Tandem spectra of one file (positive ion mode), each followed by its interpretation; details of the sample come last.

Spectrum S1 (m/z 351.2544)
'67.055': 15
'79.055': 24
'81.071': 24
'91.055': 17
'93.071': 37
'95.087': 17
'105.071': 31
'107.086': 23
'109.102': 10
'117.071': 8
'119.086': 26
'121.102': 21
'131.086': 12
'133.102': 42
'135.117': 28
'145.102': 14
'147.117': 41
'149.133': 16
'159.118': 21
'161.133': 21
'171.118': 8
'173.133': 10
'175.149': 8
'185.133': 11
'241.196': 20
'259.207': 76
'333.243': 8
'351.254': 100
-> Likely formula C21H34O4 ([M+H]+, ion C21H35O4+). (p = 0.93). It comes off at 239 s.
Peak assignments: 351.254 precursor; 333.243 C21H33O3+ (H2O lost); 259.207 C18H27O+ (C3H8O3 lost); 241.196 C18H25+; 185.133 C14H17+; 175.149 C13H19+; 173.133 C13H17+; 171.118 C13H15+; 161.133 C12H17+; 159.118 C12H15+; 149.133 C11H17+; 147.117 C11H15+; 145.102 C11H13+; 135.117 C10H15+; 133.102 C10H13+; 131.086 C10H11+; 121.102 C9H13+; 119.086 C9H11+; 117.071 C9H9+; 109.102 C8H13+; 107.086 C8H11+; 105.071 C8H9+; 95.087 C7H11+; 93.071 C7H9+; 91.055 C7H7+; 81.071 C6H9+; 79.055 C6H7+; 67.055 C5H7+

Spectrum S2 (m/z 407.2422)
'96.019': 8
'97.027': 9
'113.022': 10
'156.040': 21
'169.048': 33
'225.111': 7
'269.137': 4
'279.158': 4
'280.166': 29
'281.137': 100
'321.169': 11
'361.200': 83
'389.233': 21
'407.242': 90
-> Likely formula C21H36O6 ([M+Na]+, ion C21H36NaO6+). This ion alone may not settle the call. (p = 0.85). It comes off at 241 s.
Peak assignments: 407.242 precursor; 389.233 C21H34NaO5+ (H2O lost); 361.200 C19H30NaO5+ (C2H6O lost); 281.137 C13H22NaO5+; 279.158 C14H24NaO4+; 269.137 C12H22NaO5+; 169.048 C6H10NaO4+; 113.022 C3H6NaO3+; 97.027 C3H6NaO2+

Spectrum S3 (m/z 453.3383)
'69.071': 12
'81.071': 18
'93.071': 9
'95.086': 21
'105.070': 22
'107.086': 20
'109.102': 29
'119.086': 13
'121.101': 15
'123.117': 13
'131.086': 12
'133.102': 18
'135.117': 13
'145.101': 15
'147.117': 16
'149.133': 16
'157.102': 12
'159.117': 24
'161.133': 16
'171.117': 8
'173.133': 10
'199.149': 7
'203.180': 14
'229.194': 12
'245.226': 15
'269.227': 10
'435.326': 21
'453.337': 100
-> Ion formula C30H45O3+; adduct and structure open. A better scan would help confirm this. (p = 0.97). It comes off at 242 s.
Peak assignments: 453.337 precursor; 435.326 C30H43O2+ (H2O lost); 269.227 C20H29+; 245.226 C18H29+; 229.194 C17H25+; 203.180 C15H23+; 199.149 C15H19+; 173.133 C13H17+; 171.117 C13H15+; 161.133 C12H17+; 159.117 C12H15+; 157.102 C12H13+; 149.133 C11H17+; 147.117 C11H15+; 145.101 C11H13+; 135.117 C10H15+; 133.102 C10H13+; 131.086 C10H11+; 123.117 C9H15+; 121.101 C9H13+; 119.086 C9H11+; 109.102 C8H13+; 107.086 C8H11+; 105.070 C8H9+; 95.086 C7H11+; 93.071 C7H9+; 81.071 C6H9+; 69.071 C5H9+

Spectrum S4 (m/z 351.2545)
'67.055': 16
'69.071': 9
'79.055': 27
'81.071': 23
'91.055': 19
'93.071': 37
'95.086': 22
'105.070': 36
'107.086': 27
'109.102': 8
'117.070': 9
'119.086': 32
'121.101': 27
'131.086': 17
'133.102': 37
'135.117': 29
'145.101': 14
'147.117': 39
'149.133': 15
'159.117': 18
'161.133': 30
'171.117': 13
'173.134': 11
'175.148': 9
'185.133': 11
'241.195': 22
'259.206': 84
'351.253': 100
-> Likely formula C21H34O4 ([M+H]+, ion C21H35O4+). (p = 0.93). It comes off at 242 s.
Peak assignments: 351.253 precursor; 259.206 C18H27O+ (C3H8O3 lost); 241.195 C18H25+; 185.133 C14H17+; 175.148 C13H19+; 173.134 C13H17+; 171.117 C13H15+; 161.133 C12H17+; 159.117 C12H15+; 149.133 C11H17+; 147.117 C11H15+; 145.101 C11H13+; 135.117 C10H15+; 133.102 C10H13+; 131.086 C10H11+; 121.101 C9H13+; 119.086 C9H11+; 117.070 C9H9+; 109.102 C8H13+; 107.086 C8H11+; 105.070 C8H9+; 95.086 C7H11+; 93.071 C7H9+; 91.055 C7H7+; 81.071 C6H9+; 79.055 C6H7+; 69.071 C5H9+; 67.055 C5H7+

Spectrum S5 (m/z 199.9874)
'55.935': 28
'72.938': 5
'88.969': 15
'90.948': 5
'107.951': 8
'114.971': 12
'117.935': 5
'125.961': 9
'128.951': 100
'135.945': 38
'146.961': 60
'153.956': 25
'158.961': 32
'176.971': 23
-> Likely inorganic or metal-containing ion. (p = 0.80). It comes off at 243 s.

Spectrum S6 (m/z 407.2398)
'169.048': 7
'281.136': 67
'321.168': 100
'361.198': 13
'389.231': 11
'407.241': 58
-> Ion formula probably C21H36NaO6+. (p = 0.50). It comes off at 243 s.
Peak assignments: 407.241 precursor; 389.231 C21H34NaO5+ (H2O lost); 361.198 C19H30NaO5+ (C2H6O lost); 321.168 C16H26NaO5+ (C5H10O lost); 281.136 C13H22NaO5+; 169.048 C6H10NaO4+

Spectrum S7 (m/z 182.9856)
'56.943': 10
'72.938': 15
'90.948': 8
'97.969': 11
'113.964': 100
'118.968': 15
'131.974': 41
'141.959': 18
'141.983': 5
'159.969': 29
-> Likely inorganic or metal-containing ion. (p = 0.80). It comes off at 244 s.

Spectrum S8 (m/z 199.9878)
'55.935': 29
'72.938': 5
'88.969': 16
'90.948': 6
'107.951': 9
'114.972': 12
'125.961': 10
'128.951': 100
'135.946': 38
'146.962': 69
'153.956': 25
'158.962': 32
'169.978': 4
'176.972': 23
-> Likely inorganic or metal-containing ion. (p = 0.80). It comes off at 245 s.

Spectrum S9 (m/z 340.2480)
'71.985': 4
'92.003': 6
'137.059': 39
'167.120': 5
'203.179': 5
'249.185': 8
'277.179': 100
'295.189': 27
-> Ion formula probably C19H34NO4+. (p = 0.50). It comes off at 248 s.
Peak assignments: 295.189 C17H27O4+ (C2H7N lost); 277.179 C17H25O3+ (C2H9NO lost); 249.185 C16H25O2+ (C3H9NO2 lost); 203.179 C15H23+; 137.059 C8H9O2+

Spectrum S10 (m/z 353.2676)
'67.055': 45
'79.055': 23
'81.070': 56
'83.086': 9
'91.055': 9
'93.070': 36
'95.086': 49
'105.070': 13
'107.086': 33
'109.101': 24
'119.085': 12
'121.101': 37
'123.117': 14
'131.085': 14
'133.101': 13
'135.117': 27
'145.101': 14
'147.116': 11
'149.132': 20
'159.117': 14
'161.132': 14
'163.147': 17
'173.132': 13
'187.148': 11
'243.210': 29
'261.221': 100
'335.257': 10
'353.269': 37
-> A weak lead: MG 18:3, C21H36O4, [M+H]+. (p = 0.51). It comes off at 248 s.
Peak assignments: 353.269 precursor; 335.257 C21H35O3+ (H2O lost); 261.221 C18H29O+ (C3H8O3 lost); 243.210 C18H27+; 187.148 C14H19+; 173.132 C13H17+; 163.147 C12H19+; 161.132 C12H17+; 159.117 C12H15+; 149.132 C11H17+; 147.116 C11H15+; 145.101 C11H13+; 135.117 C10H15+; 133.101 C10H13+; 131.085 C10H11+; 123.117 C9H15+; 121.101 C9H13+; 119.085 C9H11+; 109.101 C8H13+; 107.086 C8H11+; 105.070 C8H9+; 95.086 C7H11+; 93.070 C7H9+; 91.055 C7H7+; 83.086 C6H11+; 81.070 C6H9+; 79.055 C6H7+; 67.055 C5H7+

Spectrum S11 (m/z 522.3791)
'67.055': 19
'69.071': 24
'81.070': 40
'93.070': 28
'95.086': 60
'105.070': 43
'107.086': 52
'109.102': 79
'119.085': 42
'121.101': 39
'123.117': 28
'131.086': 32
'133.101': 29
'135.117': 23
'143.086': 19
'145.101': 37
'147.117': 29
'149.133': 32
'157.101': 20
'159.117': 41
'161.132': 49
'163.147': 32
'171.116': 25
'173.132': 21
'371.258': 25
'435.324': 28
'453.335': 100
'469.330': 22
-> Likely formula C30H48O6 ([M+NH4]+, ion C30H52NO6+). (p = 0.89). It comes off at 250 s.
Peak assignments: 469.330 C30H45O4+ (2 H2O + NH3 lost); 173.132 C13H17+; 171.116 C13H15+; 161.132 C12H17+; 159.117 C12H15+; 157.101 C12H13+; 149.133 C11H17+; 147.117 C11H15+; 145.101 C11H13+; 143.086 C11H11+; 135.117 C10H15+; 133.101 C10H13+; 131.086 C10H11+; 123.117 C9H15+; 121.101 C9H13+; 119.085 C9H11+; 109.102 C8H13+; 107.086 C8H11+; 105.070 C8H9+; 95.086 C7H11+; 93.070 C7H9+; 81.070 C6H9+; 69.071 C5H9+; 67.055 C5H7+

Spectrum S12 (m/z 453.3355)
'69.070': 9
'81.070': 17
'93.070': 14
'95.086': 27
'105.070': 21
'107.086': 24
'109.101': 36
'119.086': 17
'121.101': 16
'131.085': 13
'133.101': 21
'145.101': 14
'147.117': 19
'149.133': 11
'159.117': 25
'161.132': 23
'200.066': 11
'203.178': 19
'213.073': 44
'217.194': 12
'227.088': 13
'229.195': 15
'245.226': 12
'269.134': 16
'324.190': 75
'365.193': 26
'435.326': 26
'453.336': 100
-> Ion formula C30H45O3+; adduct and structure open. (p = 0.97). It comes off at 252 s.
Peak assignments: 453.336 precursor; 435.326 C30H43O2+ (H2O lost); 245.226 C18H29+; 229.195 C17H25+; 217.194 C16H25+; 161.132 C12H17+; 159.117 C12H15+; 149.133 C11H17+; 147.117 C11H15+; 145.101 C11H13+; 133.101 C10H13+; 131.085 C10H11+; 121.101 C9H13+; 119.086 C9H11+; 109.101 C8H13+; 107.086 C8H11+; 105.070 C8H9+; 95.086 C7H11+; 93.070 C7H9+; 81.070 C6H9+; 69.070 C5H9+

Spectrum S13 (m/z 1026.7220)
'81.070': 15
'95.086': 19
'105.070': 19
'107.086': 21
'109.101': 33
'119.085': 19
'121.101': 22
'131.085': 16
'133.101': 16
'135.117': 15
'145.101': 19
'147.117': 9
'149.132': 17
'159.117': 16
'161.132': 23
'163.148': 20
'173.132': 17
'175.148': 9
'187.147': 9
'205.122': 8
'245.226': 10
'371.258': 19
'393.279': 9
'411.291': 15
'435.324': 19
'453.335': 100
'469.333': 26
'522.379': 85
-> Fragments with one fitting formula: 161.132 C12H17+, 159.117 C12H15+, 149.132 C11H17+, 147.117 C11H15+, 145.101 C11H13+, 135.117 C10H15+, 133.101 C10H13+, 131.085 C10H11+, 121.101 C9H13+, 119.085 C9H11+, 109.101 C8H13+, 107.086 C8H11+, 105.070 C8H9+, 95.086 C7H11+, 81.070 C6H9+. It comes off at 252 s.

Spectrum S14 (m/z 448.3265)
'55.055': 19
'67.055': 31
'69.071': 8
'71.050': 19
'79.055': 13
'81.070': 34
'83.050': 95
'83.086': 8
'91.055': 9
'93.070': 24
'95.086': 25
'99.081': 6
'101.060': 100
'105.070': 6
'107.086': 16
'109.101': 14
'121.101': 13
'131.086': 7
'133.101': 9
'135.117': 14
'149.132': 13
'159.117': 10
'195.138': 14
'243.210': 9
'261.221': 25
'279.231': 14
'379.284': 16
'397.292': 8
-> Ion formula probably C23H46NO7+. This ion alone may not settle the call. (p = 0.74). It comes off at 254 s.
Peak assignments: 243.210 C18H27+; 195.138 C12H19O2+; 159.117 C12H15+; 149.132 C11H17+; 135.117 C10H15+; 133.101 C10H13+; 131.086 C10H11+; 121.101 C9H13+; 109.101 C8H13+; 107.086 C8H11+; 105.070 C8H9+; 101.060 C5H9O2+; 99.081 C6H11O+; 95.086 C7H11+; 93.070 C7H9+; 91.055 C7H7+; 83.086 C6H11+; 83.050 C5H7O+; 81.070 C6H9+; 79.055 C6H7+; 71.050 C4H7O+; 69.071 C5H9+; 67.055 C5H7+; 55.055 C4H7+

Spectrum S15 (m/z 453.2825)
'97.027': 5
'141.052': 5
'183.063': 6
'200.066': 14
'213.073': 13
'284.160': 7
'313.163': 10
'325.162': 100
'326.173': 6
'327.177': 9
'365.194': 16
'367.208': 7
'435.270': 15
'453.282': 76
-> Ion formula probably C23H42NaO7+. (p = 0.78). It comes off at 256 s.
Peak assignments: 453.282 precursor; 435.270 C23H40NaO6+ (H2O lost); 367.208 C18H32NaO6+ (C5H10O lost); 365.194 C18H30NaO6+ (C5H12O lost); 327.177 C15H28NaO6+; 325.162 C15H26NaO6+; 313.163 C14H26NaO6+; 213.073 C8H14NaO5+; 183.063 C7H12NaO4+; 141.052 C5H10NaO3+; 97.027 C3H6NaO2+

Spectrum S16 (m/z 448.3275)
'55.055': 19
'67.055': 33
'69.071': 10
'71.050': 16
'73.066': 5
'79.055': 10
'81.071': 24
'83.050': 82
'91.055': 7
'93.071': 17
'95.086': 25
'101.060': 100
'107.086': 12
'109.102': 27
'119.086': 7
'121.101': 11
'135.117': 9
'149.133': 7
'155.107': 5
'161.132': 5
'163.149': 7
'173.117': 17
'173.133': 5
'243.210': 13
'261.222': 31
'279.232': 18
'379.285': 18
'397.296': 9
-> Ion formula probably C23H46NO7+. This ion alone may not settle the call. (p = 0.77). It comes off at 256 s.
Peak assignments: 243.210 C18H27+; 173.133 C13H17+; 173.117 C9H17O3+; 163.149 C12H19+; 161.132 C12H17+; 155.107 C9H15O2+; 149.133 C11H17+; 135.117 C10H15+; 121.101 C9H13+; 119.086 C9H11+; 109.102 C8H13+; 107.086 C8H11+; 101.060 C5H9O2+; 95.086 C7H11+; 93.071 C7H9+; 91.055 C7H7+; 83.050 C5H7O+; 81.071 C6H9+; 79.055 C6H7+; 73.066 C4H9O+; 71.050 C4H7O+; 69.071 C5H9+; 67.055 C5H7+; 55.055 C4H7+

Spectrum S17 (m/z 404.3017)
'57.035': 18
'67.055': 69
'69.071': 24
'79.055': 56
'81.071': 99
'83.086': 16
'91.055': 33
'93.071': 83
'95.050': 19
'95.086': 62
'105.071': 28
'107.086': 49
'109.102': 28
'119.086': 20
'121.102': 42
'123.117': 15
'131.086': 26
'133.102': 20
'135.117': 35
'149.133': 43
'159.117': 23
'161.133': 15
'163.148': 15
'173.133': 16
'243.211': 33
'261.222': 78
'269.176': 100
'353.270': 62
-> Likely formula C21H38O6 ([M+NH4]+, ion C21H42NO6+). (p = 0.98). It comes off at 258 s.
Peak assignments: 261.222 C18H29O+; 243.211 C18H27+; 173.133 C13H17+; 163.148 C12H19+; 161.133 C12H17+; 159.117 C12H15+; 149.133 C11H17+; 135.117 C10H15+; 133.102 C10H13+; 131.086 C10H11+; 123.117 C9H15+; 121.102 C9H13+; 119.086 C9H11+; 109.102 C8H13+; 107.086 C8H11+; 105.071 C8H9+; 95.086 C7H11+; 95.050 C6H7O+; 93.071 C7H9+; 91.055 C7H7+; 83.086 C6H11+; 81.071 C6H9+; 79.055 C6H7+; 69.071 C5H9+; 67.055 C5H7+; 57.035 C3H5O+

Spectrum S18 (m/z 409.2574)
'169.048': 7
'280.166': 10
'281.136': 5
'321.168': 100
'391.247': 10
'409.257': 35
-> Likely formula C21H38O6 ([M+Na]+, ion C21H38NaO6+). This ion alone may not settle the call. (p = 0.89). It comes off at 258 s.
Peak assignments: 409.257 precursor; 391.247 C21H36NaO5+ (H2O lost); 321.168 C16H26NaO5+ (C5H12O lost); 281.136 C13H22NaO5+; 169.048 C6H10NaO4+

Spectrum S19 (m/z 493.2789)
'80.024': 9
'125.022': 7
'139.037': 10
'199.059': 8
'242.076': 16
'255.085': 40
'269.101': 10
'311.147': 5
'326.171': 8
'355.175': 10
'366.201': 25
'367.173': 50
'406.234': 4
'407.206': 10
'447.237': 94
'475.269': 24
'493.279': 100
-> Likely formula C25H42O8 ([M+Na]+, ion C25H42NaO8+). This ion alone may not settle the call. (p = 0.81). It comes off at 261 s.
Peak assignments: 493.279 precursor; 475.269 C25H40NaO7+ (H2O lost); 447.237 C23H36NaO7+ (C2H6O lost); 367.173 C17H28NaO7+; 311.147 C14H24NaO6+; 269.101 C11H18NaO6+; 255.085 C10H16NaO6+; 199.059 C7H12NaO5+; 139.037 C5H8NaO3+; 125.022 C4H6NaO3+

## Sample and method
Sample origin: Persicaria chinensis
Acquired on: Q Exactive
Method: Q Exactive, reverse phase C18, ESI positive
Material: leaves
Extract: ethyl acetate (100%)
Project: sdiv ecometabolomics toydataset
